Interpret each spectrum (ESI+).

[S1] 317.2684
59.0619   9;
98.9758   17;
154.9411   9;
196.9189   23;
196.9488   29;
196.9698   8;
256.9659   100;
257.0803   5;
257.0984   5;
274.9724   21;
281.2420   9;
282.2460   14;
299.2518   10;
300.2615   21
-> Best ion formula, uncertain: C18H37O4+. A better scan would help confirm this. Much of the strong signal is not assigned to this ion. RT = 3.0 min

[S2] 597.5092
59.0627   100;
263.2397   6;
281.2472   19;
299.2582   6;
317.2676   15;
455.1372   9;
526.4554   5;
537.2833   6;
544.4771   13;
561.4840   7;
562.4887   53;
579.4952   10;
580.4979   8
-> Best ion formula, uncertain: C36H69O6+. Another ion of the same compound would help confirm this. RT = 3.0 min

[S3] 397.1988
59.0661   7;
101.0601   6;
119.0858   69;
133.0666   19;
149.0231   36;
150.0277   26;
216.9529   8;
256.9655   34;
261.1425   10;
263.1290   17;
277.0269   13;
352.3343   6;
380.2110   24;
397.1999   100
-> Fragments with one fitting formula: 119.0858 C9H11+. RT = 3.0 min

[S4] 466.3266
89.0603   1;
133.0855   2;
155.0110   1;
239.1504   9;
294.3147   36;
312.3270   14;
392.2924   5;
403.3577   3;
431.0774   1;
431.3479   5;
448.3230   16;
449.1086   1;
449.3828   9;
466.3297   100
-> Likely formula C23H48NO6P ([M+H]+, ion C23H49NO6P+). Class: Glycerophospholipids. RT = 3.0 min.
Structure candidates for C23H48NO6P [M+H]+, most likely first: CCCCCCCCC=CCCCCCCCCNCCOP(=O)(O)OCC(O)CO (in silico): 11% | CCCCCCCCC=CCCCCCCCCC(CN)OP(=O)(O)OCC(O)CO: 6% | not listed: 83%
Assigned peaks: m/z 294.3147 C20H40N+ | m/z 312.3270 C20H42NO+ | m/z 392.2924 C20H43NO4P+ (C3H6O2 lost) | m/z 466.3297 C23H49NO6P+ precursor

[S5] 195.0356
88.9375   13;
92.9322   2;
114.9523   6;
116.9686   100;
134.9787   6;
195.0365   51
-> Likely inorganic or metal-containing ion. RT = 3.1 min

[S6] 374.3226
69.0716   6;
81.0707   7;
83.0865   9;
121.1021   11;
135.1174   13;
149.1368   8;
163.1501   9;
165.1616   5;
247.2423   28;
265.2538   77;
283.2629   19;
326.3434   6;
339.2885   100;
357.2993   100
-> Likely the lipid MG 18:1 (C21H40O4, [M+NH4]+). RT = 3.1 min.
Assigned peaks: m/z 81.0707 C6H9+ | m/z 83.0865 C6H11+ | m/z 121.1021 C9H13+ | m/z 135.1174 C10H15+ | m/z 247.2423 C18H31+ | m/z 265.2538 C18H33O+ | m/z 283.2629 C18H35O2+ (C3H9NO2 lost) | m/z 339.2885 C21H39O3+ (H2O + NH3 lost) | m/z 357.2993 C21H41O4+ (NH3 lost)

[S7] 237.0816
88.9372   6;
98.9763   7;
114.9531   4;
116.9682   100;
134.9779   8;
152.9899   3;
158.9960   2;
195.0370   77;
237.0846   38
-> Reads as calcium adduct ion (CaC8H21O3S+). RT = 3.1 min

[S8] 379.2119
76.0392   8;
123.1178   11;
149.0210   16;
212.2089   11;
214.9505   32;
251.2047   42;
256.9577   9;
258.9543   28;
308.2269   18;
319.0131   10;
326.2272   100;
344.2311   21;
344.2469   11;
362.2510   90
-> Fragments with one fitting formula: 123.1178 C9H15+, 76.0392 C2H6NO2+. RT = 3.1 min

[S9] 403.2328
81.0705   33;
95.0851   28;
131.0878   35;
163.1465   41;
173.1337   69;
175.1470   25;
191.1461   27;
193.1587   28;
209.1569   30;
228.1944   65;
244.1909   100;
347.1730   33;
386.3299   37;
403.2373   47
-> Neutral losses: C4H8 to 347.1730. Fragments with one fitting formula: 173.1337 C13H17+, 95.0851 C7H11+, 81.0705 C6H9+. RT = 3.1 min

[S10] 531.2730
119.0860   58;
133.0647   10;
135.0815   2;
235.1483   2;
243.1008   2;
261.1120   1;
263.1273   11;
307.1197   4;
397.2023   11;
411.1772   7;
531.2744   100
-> Best ion formula, uncertain: C33H39O6+. Another ion of the same compound would help confirm this. RT = 3.1 min.
Assigned peaks: m/z 119.0860 C9H11+ | m/z 133.0647 C9H9O+ | m/z 263.1273 C15H19O4+ | m/z 307.1197 C16H19O6+ | m/z 397.2023 C24H29O5+ | m/z 531.2744 C33H39O6+ precursor

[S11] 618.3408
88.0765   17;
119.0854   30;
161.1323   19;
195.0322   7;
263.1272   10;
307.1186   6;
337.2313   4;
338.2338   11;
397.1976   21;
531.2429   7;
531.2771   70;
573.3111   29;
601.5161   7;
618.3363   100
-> Fragments with one fitting formula: 161.1323 C12H17+, 119.0854 C9H11+, 88.0765 C4H10NO+. RT = 3.1 min

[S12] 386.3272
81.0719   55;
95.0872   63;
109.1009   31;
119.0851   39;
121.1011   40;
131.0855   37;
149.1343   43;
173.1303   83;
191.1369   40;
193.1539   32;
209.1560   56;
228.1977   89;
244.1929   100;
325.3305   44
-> Best ion formula, uncertain: C22H44NO4+. A better scan would help confirm this. Much of the strong signal is not assigned to this ion. RT = 3.1 min

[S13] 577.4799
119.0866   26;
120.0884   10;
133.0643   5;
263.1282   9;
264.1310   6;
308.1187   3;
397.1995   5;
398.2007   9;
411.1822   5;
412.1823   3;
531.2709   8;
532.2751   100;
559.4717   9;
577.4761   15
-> Best ion formula, uncertain: C36H65O5+. Another ion of the same compound would help confirm this. Much of the strong signal is not assigned to this ion. RT = 3.2 min

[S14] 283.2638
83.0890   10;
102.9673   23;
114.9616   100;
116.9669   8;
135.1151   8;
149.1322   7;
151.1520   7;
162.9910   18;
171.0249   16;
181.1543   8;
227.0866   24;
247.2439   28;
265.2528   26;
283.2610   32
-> The ion is C18H35O2+. Much of the strong signal is not assigned to this ion. RT = 3.2 min

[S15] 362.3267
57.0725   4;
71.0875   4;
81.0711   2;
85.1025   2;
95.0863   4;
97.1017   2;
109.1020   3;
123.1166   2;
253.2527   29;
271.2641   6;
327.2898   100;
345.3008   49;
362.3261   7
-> Likely the lipid MG 17:0 (C20H40O4, [M+NH4]+). RT = 3.3 min.
Assigned peaks: m/z 95.0863 C7H11+ | m/z 253.2527 C17H33O+ | m/z 271.2641 C17H35O2+ (C3H9NO2 lost) | m/z 327.2898 C20H39O3+ (H2O + NH3 lost) | m/z 345.3008 C20H41O4+ (NH3 lost) | m/z 362.3261 C20H44NO4+ precursor

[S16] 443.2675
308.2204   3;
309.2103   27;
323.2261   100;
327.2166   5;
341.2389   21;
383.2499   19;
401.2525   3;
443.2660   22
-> Neutral losses: C2H4O2 to 383.2499. Ranked ion formulas (unconfirmed): C20H45O6P2+, score 0.19. RT = 3.3 min

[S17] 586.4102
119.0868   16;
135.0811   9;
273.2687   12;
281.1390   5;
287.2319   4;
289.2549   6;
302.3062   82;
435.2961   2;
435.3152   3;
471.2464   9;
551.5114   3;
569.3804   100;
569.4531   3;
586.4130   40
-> Fragments with one fitting formula: 135.0811 C9H11O+, 119.0868 C9H11+. RT = 3.3 min

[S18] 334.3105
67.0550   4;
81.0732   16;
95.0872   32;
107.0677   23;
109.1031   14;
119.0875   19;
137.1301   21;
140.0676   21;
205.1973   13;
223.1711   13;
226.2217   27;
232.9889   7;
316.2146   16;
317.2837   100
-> Best ion formula, uncertain: C22H40NO+. RT = 3.3 min

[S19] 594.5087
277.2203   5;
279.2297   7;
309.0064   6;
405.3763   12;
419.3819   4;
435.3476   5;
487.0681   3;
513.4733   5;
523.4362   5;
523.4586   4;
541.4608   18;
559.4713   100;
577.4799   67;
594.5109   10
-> Likely formula C36H64O5 ([M+NH4]+, ion C36H68NO5+). RT = 3.4 min.
Assigned peaks: m/z 435.3476 C27H47O4+ | m/z 523.4362 C32H59O5+ (C4H9N lost) | m/z 541.4608 C36H61O3+ (2 H2O + NH3 lost) | m/z 559.4713 C36H63O4+ (H2O + NH3 lost) | m/z 577.4799 C36H65O5+ (NH3 lost) | m/z 594.5109 C36H68NO5+ precursor

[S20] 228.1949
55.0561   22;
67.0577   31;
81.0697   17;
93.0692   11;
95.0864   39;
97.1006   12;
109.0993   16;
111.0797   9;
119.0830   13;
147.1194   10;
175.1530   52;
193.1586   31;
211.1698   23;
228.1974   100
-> The ion is C13H26NO2+. RT = 3.4 min

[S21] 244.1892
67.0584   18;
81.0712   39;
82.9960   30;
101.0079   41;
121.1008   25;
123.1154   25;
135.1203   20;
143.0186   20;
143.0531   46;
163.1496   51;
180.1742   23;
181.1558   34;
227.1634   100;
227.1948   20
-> Neutral losses: NH3 to 227.1634, CH2O2 + H2O to 180.1742. RT = 3.4 min

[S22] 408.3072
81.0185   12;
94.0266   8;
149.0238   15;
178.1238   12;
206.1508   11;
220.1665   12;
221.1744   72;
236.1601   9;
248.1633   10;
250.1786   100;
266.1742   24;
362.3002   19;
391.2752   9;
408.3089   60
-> Best ion formula, uncertain: C24H42NO4+. A better scan would help confirm this. RT = 3.4 min.
Assigned peaks: m/z 81.0185 CH5O4+ | m/z 149.0238 C8H5O3+ | m/z 178.1238 C11H16NO+ | m/z 221.1744 C11H25O4+ | m/z 248.1633 C15H22NO2+ | m/z 266.1742 C15H24NO3+ | m/z 408.3089 C24H42NO4+ precursor

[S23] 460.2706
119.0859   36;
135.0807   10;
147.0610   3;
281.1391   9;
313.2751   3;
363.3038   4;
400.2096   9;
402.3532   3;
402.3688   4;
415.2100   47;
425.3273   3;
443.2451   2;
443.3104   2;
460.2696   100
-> Best ion formula, uncertain: C26H38NO6+. RT = 3.5 min.
Assigned peaks: m/z 119.0859 C9H11+ | m/z 135.0807 C9H11O+ | m/z 281.1391 C15H21O5+ | m/z 400.2096 C23H30NO5+ (C3H8O lost) | m/z 415.2100 C24H31O6+ (C2H7N lost) | m/z 443.2451 C26H35O6+ (NH3 lost) | m/z 460.2696 C26H38NO6+ precursor

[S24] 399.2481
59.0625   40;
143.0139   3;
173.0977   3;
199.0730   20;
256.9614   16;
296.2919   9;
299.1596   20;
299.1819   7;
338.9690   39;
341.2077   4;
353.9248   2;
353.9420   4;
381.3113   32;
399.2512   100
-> Best ion formula, uncertain: C18H40O7P+. A better scan would help confirm this. RT = 3.5 min

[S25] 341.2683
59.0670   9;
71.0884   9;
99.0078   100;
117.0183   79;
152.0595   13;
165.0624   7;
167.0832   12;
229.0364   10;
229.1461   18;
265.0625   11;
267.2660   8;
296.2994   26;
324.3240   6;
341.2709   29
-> Likely formula C20H36O4 ([M+H]+, ion C20H37O4+). Class: Fatty Acyls. A better scan would help confirm this. RT = 3.6 min.
Structure candidates for C20H36O4 [M+H]+, most likely first: Bis(2-ethylhexyl), CCCCC(CC)COC(=O)C=CC(=O)OCC(CC)CCCC: 9% | bis(6-methylheptyl) (Z)-but-2-enedioate, CC(C)CCCCCOC(=O)C=CC(=O)OCCCCCC(C)C: 3% | 2-Butenedioic acid (2Z)-, dioctyl ester, CCCCCCCCOC(=O)C=CC(=O)OCCCCCCCC: 3% | not listed: 85%
Assigned peaks: m/z 99.0078 C4H3O3+ | m/z 117.0183 C4H5O4+ | m/z 341.2709 C20H37O4+ precursor

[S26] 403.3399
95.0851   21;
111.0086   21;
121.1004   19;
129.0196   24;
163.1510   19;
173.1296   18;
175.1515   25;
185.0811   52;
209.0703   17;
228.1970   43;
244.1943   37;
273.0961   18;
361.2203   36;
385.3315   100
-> The ion is C23H47O5+. A better scan would help confirm this. RT = 3.6 min

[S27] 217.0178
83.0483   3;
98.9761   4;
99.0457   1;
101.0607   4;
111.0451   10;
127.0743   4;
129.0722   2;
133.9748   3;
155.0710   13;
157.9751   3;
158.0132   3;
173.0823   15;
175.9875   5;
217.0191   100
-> Fragments with one fitting formula: 111.0451 C6H7O2+. RT = 3.6 min

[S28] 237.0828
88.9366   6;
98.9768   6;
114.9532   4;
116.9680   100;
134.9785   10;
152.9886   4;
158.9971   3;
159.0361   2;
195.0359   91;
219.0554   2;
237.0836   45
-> Reads as calcium adduct ion (CaC8H21O3S+). RT = 3.7 min

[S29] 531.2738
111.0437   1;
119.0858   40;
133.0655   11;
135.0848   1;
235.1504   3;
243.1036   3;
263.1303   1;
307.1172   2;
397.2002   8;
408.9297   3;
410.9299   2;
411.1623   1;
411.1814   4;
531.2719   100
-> Best ion formula, uncertain: C33H39O6+. Another ion of the same compound would help confirm this. RT = 3.7 min.
Assigned peaks: m/z 119.0858 C9H11+ | m/z 133.0655 C9H9O+ | m/z 243.1036 C15H15O3+ | m/z 307.1172 C16H19O6+ | m/z 397.2002 C24H29O5+ | m/z 411.1814 C24H27O6+ | m/z 531.2719 C33H39O6+ precursor

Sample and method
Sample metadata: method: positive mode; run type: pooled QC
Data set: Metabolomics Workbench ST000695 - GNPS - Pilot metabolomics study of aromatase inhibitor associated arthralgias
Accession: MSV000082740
